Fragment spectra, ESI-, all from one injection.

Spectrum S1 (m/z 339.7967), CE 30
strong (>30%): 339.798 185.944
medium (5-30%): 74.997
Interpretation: Reads as inorganic or metal-containing ion. A better scan would help confirm this. (p = 0.78). Retention time: 0.1 min.

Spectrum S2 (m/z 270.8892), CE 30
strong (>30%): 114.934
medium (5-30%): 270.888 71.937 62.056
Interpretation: Reads as inorganic or metal-containing ion. A better scan would help confirm this. (p = 0.78). Retention time: 0.1 min.

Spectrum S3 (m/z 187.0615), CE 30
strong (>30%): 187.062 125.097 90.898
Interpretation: Ion formula C8H11O5-; adduct and structure open. A better scan would help confirm this. Retention time: 0.1 min.

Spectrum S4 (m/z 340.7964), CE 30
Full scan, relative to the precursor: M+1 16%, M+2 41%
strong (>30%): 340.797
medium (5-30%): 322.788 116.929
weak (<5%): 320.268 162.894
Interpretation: Reads as inorganic or metal-containing ion. A better scan would help confirm this. (p = 0.78). Retention time: 0.1 min.

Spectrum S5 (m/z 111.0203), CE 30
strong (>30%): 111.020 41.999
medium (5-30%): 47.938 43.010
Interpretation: Likely formula C4H4N2O2 ([M-H]-, ion C4H3N2O2-). (p = 0.83). Retention time: 0.1 min.
Candidates for C4H4N2O2 [M-H]-, with the chance of each: Uracil, O=c1cc[nH]c(=O)[nH]1 (0.43) | 4-methylidenepyrazolidine-3,5-dione, C=C1C(=O)NNC1=O (0.04) | something else (0.53)
Fragment ions: 111.020 C4H3N2O2- precursor | 41.999 CNO- loss of C3H3NO

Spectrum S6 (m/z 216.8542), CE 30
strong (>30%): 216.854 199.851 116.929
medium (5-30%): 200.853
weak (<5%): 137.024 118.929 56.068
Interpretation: Reads as inorganic or metal-containing ion. (p = 0.80). Retention time: 0.1 min.

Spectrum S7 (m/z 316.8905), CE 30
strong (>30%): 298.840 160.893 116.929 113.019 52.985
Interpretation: Reads as inorganic or metal-containing ion. (p = 0.65) The spectrum may be mixed. Retention time: 0.1 min.

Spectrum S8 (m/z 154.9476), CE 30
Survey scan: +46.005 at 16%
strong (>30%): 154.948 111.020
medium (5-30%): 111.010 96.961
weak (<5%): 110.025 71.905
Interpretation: No formula scored well. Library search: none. Retention time: 0.1 min.

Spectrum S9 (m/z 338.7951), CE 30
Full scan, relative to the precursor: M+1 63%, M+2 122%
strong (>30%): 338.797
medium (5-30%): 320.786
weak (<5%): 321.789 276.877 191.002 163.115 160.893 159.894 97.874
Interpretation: Reads as inorganic or metal-containing ion. (p = 0.65). Retention time: 0.1 min.

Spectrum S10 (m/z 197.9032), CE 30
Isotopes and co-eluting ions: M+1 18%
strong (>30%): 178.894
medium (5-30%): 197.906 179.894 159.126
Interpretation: Reads as inorganic or metal-containing ion. A better scan would help confirm this. (p = 0.78). Retention time: 0.1 min.

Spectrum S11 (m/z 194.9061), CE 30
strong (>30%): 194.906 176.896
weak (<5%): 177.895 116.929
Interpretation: Reads as inorganic or metal-containing ion. (p = 0.80). Retention time: 0.2 min.

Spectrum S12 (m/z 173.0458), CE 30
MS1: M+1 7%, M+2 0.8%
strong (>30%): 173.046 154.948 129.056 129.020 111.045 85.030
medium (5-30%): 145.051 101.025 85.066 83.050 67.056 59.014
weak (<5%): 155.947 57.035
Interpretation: Likely formula C7H10O5 ([M-H]-, ion C7H9O5-). (p = 0.99). Retention time: 0.2 min.
Candidates for C7H10O5 [M-H]-, with the chance of each: 2-Oxoheptanedioic acid, O=C(O)CCCCC(=O)C(=O)O (0.30) | C=C(C(=O)O)C(O)CCC(=O)O (in silico) (0.05) | 2-(2-oxoethyl)pentanedioic acid, O=CCC(CCC(=O)O)C(=O)O (0.04) | O=C(O)CCC1OC(=O)CC1O (in silico) (0.03) | something else (0.58)
Fragment ions: 173.046 C7H9O5- precursor | 145.051 C6H9O4- loss of CO | 129.056 C6H9O3- loss of CO2 | 129.020 C5H5O4- loss of C2H4O | 111.045 C6H7O2- loss of CH2O3 | 101.025 C4H5O3- loss of C3H4O2 | 85.066 C5H9O- loss of C2O4 | 85.030 C4H5O2- loss of C3H4O3 | 83.050 C5H7O- loss of C2H2O4 | 67.056 C5H7- | 59.014 C2H3O2-

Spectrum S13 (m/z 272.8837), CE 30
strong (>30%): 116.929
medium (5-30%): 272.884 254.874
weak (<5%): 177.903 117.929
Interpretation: Reads as inorganic or metal-containing ion. (p = 0.80). Retention time: 0.2 min.

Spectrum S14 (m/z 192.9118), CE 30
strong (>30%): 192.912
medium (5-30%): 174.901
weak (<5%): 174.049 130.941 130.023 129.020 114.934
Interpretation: Reads as inorganic or metal-containing ion. (p = 0.80). Retention time: 0.2 min.

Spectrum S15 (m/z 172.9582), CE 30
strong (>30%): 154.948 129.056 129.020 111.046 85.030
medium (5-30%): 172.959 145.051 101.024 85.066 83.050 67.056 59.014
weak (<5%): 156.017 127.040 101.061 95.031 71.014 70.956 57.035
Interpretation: Neutral losses: H2O to 154.948. No formula scored well. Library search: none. The spectrum may be mixed. Retention time: 0.2 min.

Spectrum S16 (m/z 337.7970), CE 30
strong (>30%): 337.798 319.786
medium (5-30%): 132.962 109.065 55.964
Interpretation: Reads as inorganic or metal-containing ion. (p = 0.65). Retention time: 0.2 min.

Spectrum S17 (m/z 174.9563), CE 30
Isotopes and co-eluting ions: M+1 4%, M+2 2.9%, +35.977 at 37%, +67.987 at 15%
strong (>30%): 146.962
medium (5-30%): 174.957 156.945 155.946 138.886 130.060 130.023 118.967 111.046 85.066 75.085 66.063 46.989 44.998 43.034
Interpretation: Neutral losses: H2O to 156.945, CO to 146.962. No formula scored well. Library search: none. Retention time: 0.2 min.

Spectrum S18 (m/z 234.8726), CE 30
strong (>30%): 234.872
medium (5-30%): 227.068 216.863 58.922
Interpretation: Reads as inorganic or metal-containing ion. A better scan would help confirm this. (p = 0.78). Retention time: 0.2 min.

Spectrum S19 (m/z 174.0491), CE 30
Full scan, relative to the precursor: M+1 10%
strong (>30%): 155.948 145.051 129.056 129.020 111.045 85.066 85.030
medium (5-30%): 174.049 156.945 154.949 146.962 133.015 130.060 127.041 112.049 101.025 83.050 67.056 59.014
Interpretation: Likely formula C7H10O5 ([M-H]-, ion C7H9O5-). What was isolated is the M+1 isotope of that ion. (p = 0.92). Retention time: 0.2 min.

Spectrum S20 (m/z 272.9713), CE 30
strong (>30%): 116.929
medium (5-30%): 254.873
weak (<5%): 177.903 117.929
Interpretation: Reads as inorganic or metal-containing ion. (p = 0.80) The spectrum may be mixed. Retention time: 0.2 min.

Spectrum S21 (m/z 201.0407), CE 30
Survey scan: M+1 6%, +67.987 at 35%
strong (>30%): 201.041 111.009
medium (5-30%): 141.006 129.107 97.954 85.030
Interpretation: Likely formula C8H10O6 ([M-H]-, ion C8H9O6-). (p = 0.72). Retention time: 0.2 min.
Candidates for C8H10O6 [M-H]-, with the chance of each: Ethyl aconitate, CCOC(=O)C=C(CC(=O)O)C(=O)O (0.37) | C=C1CC(=O)OC(O)(C(C)O)OC1=O (0.11) | 3-ethoxycarbonylpent-2-enedioic acid, CCOC(=O)C(=CC(=O)O)CC(=O)O (0.05) | something else (0.47)
Fragment ions: 201.041 C8H9O6- precursor | 111.009 C5H3O3- loss of C3H6O3 | 85.030 C4H5O2-

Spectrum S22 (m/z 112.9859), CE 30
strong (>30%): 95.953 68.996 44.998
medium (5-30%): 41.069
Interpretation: Ion formula C2F3O2-; adduct and structure open. Some main peaks are unassigned, so the spectrum may be mixed. Retention time: 0.2 min.

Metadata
Organism or sample type: Thermus thermophilus
MS platform: Thermo Orbitrap Exploris 120
Preparation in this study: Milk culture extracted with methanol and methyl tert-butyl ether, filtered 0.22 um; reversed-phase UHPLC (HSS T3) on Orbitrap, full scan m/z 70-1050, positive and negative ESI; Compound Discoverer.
Sample: material: sterilized milk culture; strain: isolate AR1; method: negative ion mode; treatment: thermophilic isolate inoculated, 55 C for 48 hours; group: thermophile
Project: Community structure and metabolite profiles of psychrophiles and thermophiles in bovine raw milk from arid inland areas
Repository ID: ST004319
